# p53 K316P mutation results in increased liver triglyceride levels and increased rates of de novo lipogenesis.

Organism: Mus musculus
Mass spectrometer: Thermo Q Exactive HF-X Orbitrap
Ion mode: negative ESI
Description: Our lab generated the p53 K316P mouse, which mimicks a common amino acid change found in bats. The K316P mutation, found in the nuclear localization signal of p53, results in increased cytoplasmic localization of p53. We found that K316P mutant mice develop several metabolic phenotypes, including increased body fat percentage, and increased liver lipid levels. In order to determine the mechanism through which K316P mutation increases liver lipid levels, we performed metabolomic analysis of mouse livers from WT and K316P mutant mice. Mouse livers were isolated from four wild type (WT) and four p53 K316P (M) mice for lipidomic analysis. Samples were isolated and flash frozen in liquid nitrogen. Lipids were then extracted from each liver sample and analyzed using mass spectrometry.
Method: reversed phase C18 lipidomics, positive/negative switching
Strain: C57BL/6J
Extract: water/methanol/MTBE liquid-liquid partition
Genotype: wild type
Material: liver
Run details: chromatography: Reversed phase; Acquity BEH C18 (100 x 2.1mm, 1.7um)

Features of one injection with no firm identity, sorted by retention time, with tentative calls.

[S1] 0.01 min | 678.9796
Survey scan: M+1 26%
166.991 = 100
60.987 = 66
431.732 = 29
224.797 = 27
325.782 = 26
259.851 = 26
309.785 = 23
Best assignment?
Likely inorganic or metal-containing ion.

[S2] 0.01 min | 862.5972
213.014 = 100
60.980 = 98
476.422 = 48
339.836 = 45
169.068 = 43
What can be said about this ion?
Ion formula probably C49H85NO9P-. The spectrum may be mixed.

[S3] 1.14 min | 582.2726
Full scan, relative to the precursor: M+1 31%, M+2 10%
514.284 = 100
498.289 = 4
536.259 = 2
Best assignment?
[M-H+HCOONa]- of C26H45NO7S; a weak lead is Taurocholic acid, CC(CCC(=O)NCCS(=O)(=O)O)C1CCC2C3C(O)CC4CC(O)CCC4(C)C3CC(O)C12C or something close to it. This ion alone may not settle the call.
